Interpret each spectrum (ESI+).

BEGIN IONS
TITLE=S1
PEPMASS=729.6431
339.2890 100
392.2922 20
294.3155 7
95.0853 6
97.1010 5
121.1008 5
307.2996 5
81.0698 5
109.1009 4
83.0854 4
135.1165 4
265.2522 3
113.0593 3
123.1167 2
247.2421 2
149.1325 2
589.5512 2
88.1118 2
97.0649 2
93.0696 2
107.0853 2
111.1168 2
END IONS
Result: Tentative composition C43H86NO7+. The selected precursor is its M+1 isotope peak. RT 16.7 min. Energy setting: 30.

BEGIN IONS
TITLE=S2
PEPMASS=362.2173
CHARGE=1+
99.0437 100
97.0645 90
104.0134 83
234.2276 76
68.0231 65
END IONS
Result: Tentative composition C17H32NO7+. A better scan would help confirm this. RT 16.7 min. Energy setting: 30.
Annotated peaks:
99.0437 = C5H7O2+
97.0645 = C6H9O+

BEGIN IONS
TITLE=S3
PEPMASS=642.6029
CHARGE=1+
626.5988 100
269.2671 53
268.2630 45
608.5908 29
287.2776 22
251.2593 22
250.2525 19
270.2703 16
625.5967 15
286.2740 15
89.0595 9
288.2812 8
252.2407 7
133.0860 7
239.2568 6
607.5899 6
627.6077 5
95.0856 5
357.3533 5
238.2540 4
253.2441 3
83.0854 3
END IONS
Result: Tentative composition C39H80NO5+. Much of the strong signal is not assigned to this ion. RT 16.7 min. Energy setting: 30.

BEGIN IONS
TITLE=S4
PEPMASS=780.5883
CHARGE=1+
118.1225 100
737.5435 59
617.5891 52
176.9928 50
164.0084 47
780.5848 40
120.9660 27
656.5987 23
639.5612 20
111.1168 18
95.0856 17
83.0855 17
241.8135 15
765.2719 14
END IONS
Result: Low-mass fragments fit 118.1225 C6H16NO+, 111.1168 C8H15+, 95.0856 C7H11+, 83.0855 C6H11+. RT 16.7 min. Energy setting: 30.

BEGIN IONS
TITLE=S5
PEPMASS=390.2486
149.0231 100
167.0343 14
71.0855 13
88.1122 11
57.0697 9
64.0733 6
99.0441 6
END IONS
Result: Low-mass fragments fit 99.0441 C5H7O2+, 88.1122 C5H14N+, 71.0855 C5H11+, 57.0697 C4H9+. RT 16.8 min. Energy setting: 30.

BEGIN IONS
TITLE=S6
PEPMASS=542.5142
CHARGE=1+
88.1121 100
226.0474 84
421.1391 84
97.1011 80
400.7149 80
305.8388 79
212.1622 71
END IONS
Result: Tentative composition C33H68NO4+. Another ion of the same compound would help confirm this. Much of the strong signal is not assigned to this ion. RT 16.7 min. Energy setting: 30.

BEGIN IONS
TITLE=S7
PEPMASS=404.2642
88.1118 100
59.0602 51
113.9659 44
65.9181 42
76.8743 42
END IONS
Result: Tentative composition C20H38NO7+. A better scan would help confirm this. Much of the strong signal is not assigned to this ion. RT 16.7 min. Energy setting: 30.

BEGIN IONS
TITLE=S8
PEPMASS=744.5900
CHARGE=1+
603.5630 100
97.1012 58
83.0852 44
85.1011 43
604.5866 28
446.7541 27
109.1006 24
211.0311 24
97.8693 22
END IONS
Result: Tentative composition C42H83NO7P+. Class: Glycerophospholipids. RT 16.7 min. Energy setting: 30.
Annotated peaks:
109.1006 = C8H13+
97.1012 = C7H13+
85.1011 = C6H13+
83.0852 = C6H11+

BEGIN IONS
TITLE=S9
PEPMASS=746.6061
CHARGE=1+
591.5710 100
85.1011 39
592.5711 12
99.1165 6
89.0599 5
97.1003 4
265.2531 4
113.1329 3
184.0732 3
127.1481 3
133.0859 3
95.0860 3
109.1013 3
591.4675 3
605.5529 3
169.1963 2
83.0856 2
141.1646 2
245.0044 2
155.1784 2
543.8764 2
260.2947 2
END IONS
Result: Tentative composition C42H85NO7P+. RT 16.7 min. Energy setting: 30.
Annotated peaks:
591.5710 = C39H75O3+
99.1165 = C7H15+
97.1003 = C7H13+
85.1011 = C6H13+

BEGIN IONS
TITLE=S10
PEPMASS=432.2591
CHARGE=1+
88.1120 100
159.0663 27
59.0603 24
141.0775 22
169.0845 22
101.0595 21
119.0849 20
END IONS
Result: Low-mass fragments fit 159.0663 C8H7N4+, 119.0849 C9H11+, 101.0595 C5H9O2+, 88.1120 C5H14N+, 59.0603 C2H7N2+. The spectrum may be mixed. RT 16.7 min. Energy setting: 30.

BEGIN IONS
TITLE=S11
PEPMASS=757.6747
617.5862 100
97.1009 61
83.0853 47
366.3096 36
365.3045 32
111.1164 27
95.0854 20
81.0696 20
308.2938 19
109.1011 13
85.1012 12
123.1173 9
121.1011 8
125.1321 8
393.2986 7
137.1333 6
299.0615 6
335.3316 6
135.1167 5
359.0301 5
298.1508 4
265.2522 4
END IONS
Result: Likely siloxane background ion. A better scan would help confirm this. The spectrum may be mixed. RT 16.7 min. Energy setting: 30.

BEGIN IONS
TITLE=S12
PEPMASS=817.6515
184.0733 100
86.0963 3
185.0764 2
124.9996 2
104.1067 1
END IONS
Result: Lipid PC 38:1 (C46H90NO8P, [M+H]+); chains and positions are not fixed. The selected precursor is its M+1 isotope peak. The spectrum may be mixed. RT 16.8 min. Energy setting: 30.

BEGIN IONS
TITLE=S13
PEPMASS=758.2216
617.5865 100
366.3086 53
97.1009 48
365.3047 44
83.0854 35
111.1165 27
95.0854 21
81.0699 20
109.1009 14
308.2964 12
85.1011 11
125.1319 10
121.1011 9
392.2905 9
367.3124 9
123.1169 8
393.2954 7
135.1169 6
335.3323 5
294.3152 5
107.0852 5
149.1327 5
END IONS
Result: Likely siloxane background ion. A better scan would help confirm this. The spectrum may be mixed. RT 16.7 min. Energy setting: 30.

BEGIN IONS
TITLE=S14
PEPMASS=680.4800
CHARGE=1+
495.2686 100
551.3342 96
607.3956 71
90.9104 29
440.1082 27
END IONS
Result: Tentative composition C42H67NO4P+. A better scan would help confirm this. RT 16.7 min. Energy setting: 30.

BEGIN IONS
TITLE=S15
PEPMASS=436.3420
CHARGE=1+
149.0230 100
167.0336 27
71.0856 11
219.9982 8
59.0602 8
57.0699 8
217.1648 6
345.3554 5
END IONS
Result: Likely formula C26H42O4 ([M+NH4]+, ion C26H46NO4+). Class: Benzene and substituted derivatives. RT 16.7 min. Energy setting: 30.
Structure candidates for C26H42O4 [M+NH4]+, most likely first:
Dinonyl phthalate, CCCCCCCCCOC(=O)c1ccccc1C(=O)OCCCCCCCCC (11%)
Octyl decyl phthalate, CCCCCCCCCCOC(=O)c1ccccc1C(=O)OCCCCCCCC (5%)
1-O-heptyl 2-O-undecyl benzene-1,2-dicarboxylate, CCCCCCCCCCCOC(=O)c1ccccc1C(=O)OCCCCCCC (4%)
bis(2-ethylheptyl) benzene-1,2-dicarboxylate, CCCCCC(CC)COC(=O)c1ccccc1C(=O)OCC(CC)CCCCC (3%)
not listed (77%)
Annotated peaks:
167.0336 = C8H7O4+
149.0230 = C8H5O3+
71.0856 = C5H11+
57.0699 = C4H9+

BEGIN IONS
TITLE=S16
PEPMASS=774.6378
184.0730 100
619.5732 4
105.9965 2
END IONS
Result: Lipid PC O-36:1 (C44H88NO7P, [M+H]+); chains and positions are not fixed. A better scan would help confirm this. RT 16.7 min. Energy setting: 30.
Annotated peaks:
184.0730 = C5H15NO4P+

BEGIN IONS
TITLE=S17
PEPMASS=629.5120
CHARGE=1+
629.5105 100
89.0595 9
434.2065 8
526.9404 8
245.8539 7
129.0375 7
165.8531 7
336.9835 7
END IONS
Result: Composition C38H70NaO5+; not identified further. Another ion of the same compound would help confirm this. RT 16.8 min. Energy setting: 30.

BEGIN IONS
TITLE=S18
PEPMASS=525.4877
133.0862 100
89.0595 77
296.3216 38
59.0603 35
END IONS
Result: Tentative composition C33H65O4+. A better scan would help confirm this. RT 16.7 min. Energy setting: 30.

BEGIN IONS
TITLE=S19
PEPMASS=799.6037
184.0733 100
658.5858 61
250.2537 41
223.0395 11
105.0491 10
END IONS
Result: Composition C45H85NO8P+; not identified further. The selected precursor is its M+1 isotope peak. RT 16.7 min. Energy setting: 30.

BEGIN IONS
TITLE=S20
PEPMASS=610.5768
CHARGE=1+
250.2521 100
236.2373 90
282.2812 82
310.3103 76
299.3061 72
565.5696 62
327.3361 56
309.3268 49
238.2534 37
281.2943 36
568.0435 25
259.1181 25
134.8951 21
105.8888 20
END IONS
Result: Likely formula C38H75NO4 ([M+H]+, ion C38H76NO4+). RT 16.7 min. Energy setting: 30.

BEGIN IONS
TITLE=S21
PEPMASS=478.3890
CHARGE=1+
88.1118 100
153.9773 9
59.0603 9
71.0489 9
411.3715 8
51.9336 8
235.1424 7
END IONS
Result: Tentative composition C29H52NO4+. Class: Steroids and steroid derivatives. A better scan would help confirm this. RT 16.8 min. Energy setting: 30.
Annotated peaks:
88.1118 = C5H14N+
71.0489 = C4H7O+

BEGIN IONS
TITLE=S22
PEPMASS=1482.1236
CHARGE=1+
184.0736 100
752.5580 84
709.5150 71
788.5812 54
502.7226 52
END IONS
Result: Composition C82H160N2NaO14P2+; not identified further. Another ion of the same compound would help confirm this. Much of the strong signal is not assigned to this ion. RT 16.7 min. Energy setting: 30.

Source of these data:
Mass spectrometer: Thermo Orbitrap ID-X Tribrid
Run type: pooled QC
Method: positive mode lipidomics, C18
This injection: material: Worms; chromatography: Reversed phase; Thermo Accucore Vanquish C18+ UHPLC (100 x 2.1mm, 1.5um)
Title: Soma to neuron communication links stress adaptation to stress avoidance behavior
